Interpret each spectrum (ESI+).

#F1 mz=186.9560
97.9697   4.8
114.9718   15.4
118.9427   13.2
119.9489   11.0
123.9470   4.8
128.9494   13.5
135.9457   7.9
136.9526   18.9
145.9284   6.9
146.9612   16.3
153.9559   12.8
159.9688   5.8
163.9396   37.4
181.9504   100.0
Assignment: Likely inorganic or metal-containing ion. Retention 623 s.

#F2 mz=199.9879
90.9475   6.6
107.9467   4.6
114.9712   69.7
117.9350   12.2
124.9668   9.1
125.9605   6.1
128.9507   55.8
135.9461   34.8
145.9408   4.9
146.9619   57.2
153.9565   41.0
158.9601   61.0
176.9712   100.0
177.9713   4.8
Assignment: Likely inorganic or metal-containing ion. Retention 623 s.

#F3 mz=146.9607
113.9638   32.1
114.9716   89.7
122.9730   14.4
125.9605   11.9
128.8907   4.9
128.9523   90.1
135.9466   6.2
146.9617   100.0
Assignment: Likely inorganic or metal-containing ion. Retention 624 s.

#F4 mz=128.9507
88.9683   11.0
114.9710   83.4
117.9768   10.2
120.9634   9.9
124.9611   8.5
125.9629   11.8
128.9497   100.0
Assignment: Probably not a sample metabolite as such: iron adduct ion, FeC2H3NO2+. Retention 625 s.

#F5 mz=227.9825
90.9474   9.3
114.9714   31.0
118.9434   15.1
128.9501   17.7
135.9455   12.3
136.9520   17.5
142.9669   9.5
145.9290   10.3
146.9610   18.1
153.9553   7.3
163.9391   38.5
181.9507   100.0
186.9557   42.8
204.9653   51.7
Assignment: Likely inorganic or metal-containing ion. Retention 626 s.

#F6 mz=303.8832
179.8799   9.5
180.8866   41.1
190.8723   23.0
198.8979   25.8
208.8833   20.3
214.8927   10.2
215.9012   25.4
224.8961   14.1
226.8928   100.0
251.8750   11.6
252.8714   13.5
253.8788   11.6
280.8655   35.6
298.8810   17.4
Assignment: Likely inorganic or metal-containing ion. Retention 626 s.

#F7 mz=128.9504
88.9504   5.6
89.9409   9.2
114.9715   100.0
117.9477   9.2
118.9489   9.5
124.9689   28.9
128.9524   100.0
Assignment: Probably not a sample metabolite as such: iron adduct ion, FeC2H3NO2+. Retention 626 s.

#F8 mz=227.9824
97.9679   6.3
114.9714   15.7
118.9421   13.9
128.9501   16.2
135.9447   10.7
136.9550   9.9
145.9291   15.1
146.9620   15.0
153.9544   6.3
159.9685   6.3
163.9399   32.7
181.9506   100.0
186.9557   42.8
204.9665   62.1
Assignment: Likely inorganic or metal-containing ion. Retention 627 s.

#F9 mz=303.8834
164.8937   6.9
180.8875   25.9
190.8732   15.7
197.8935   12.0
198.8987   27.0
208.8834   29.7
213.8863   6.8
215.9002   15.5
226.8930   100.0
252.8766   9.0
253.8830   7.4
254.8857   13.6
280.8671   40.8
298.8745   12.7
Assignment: Likely inorganic or metal-containing ion. Retention 627 s.

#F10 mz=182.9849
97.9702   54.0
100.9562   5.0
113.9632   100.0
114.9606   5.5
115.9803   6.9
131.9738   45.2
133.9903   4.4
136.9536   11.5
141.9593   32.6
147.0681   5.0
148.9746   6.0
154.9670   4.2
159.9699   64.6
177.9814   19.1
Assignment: Likely inorganic or metal-containing ion. Retention 627 s.

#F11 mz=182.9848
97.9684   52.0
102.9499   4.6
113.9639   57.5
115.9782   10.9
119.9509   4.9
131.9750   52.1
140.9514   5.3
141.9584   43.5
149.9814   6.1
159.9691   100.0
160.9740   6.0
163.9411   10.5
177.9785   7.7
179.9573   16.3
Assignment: Likely inorganic or metal-containing ion. Retention 627 s.

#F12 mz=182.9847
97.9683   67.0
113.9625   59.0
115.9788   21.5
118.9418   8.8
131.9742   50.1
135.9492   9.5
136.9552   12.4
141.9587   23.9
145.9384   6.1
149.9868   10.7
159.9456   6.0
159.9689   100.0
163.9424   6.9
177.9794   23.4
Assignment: Likely inorganic or metal-containing ion. Retention 628 s.

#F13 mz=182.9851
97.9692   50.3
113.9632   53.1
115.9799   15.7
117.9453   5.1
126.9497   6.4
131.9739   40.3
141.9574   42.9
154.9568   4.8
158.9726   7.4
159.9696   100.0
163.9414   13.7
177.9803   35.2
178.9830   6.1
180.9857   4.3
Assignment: Likely inorganic or metal-containing ion. Retention 629 s.

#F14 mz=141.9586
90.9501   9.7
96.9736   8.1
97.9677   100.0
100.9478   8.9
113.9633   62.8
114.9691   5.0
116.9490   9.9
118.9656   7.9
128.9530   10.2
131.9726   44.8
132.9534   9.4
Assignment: Likely inorganic or metal-containing ion. Retention 629 s.

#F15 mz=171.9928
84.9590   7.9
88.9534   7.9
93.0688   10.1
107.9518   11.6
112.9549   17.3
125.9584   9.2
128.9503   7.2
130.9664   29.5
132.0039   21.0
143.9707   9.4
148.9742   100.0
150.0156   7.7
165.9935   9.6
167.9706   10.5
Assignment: Likely inorganic or metal-containing ion. Retention 632 s.

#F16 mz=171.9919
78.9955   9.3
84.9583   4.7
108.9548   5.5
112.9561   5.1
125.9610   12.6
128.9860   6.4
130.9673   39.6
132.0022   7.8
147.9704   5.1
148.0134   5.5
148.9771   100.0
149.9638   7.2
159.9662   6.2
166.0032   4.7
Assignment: Likely inorganic or metal-containing ion. Retention 633 s.

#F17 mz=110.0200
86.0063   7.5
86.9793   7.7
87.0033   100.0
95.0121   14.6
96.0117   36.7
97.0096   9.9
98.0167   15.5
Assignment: Probably not a sample metabolite as such: magnesium adduct ion, MgC2H4N3O+. A better scan would help confirm this. Retention 634 s.

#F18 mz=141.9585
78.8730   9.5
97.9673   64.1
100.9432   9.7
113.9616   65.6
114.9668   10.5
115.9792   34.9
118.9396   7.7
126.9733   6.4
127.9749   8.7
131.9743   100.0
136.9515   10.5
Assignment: Likely inorganic or metal-containing ion. Retention 635 s.

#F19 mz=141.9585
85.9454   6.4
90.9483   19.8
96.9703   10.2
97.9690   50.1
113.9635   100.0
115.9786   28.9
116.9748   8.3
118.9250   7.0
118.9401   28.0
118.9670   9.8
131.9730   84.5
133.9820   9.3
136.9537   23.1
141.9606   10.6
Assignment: Likely inorganic or metal-containing ion. Retention 636 s.

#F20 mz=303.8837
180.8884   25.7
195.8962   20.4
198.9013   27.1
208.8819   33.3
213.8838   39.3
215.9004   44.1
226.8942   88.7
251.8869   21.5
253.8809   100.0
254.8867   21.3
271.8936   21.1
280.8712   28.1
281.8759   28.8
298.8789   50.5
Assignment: Likely inorganic or metal-containing ion. Retention 639 s.

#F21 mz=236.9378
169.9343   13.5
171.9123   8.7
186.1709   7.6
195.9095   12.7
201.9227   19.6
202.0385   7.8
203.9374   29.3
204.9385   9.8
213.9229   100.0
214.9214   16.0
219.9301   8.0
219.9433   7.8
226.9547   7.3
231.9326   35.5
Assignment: Likely inorganic or metal-containing ion. Retention 639 s.

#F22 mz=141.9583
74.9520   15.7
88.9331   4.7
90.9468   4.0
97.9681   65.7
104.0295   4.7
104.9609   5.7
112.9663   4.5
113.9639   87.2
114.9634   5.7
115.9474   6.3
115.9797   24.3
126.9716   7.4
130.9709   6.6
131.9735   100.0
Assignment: Likely inorganic or metal-containing ion. Retention 640 s.

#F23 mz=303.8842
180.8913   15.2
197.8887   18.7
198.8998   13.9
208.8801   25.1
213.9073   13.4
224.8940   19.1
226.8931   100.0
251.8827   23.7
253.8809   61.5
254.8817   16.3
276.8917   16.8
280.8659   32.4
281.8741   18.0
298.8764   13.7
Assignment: Likely inorganic or metal-containing ion. Retention 640 s.

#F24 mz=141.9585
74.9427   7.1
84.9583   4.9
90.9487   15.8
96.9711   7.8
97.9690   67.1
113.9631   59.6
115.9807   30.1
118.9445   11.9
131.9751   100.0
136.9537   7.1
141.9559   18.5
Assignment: Likely inorganic or metal-containing ion. Retention 641 s.

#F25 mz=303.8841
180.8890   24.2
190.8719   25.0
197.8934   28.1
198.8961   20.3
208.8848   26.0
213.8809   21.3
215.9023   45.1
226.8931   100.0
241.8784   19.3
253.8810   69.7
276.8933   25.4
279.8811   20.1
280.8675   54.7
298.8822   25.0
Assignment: Likely inorganic or metal-containing ion. Retention 641 s.

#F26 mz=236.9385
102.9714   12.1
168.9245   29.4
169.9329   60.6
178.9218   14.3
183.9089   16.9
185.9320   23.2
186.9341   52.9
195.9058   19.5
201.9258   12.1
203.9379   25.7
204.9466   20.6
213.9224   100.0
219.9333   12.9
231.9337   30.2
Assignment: Likely inorganic or metal-containing ion. Retention 641 s.

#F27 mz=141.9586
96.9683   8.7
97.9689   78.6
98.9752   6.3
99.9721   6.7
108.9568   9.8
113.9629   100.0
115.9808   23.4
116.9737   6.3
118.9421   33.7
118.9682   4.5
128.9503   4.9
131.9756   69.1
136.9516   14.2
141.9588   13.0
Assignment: Likely inorganic or metal-containing ion. Retention 641 s.

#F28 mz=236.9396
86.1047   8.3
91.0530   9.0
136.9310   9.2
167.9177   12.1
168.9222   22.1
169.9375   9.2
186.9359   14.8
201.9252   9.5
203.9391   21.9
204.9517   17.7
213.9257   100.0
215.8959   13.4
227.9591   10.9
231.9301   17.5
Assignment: Likely inorganic or metal-containing ion. A better scan would help confirm this. Retention 642 s.

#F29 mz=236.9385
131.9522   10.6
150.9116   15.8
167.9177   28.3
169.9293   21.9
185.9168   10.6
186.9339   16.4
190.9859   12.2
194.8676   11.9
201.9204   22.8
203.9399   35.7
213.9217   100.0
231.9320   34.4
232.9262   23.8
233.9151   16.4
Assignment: Likely inorganic or metal-containing ion. Retention 642 s.

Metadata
Source: Homo sapiens
Acquired on: maXis
Run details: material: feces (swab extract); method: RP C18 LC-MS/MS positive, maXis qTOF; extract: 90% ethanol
Study: AMG 500 antibiotics 09222016
Tags: Fecal, American Gut, antibiotic
Accession: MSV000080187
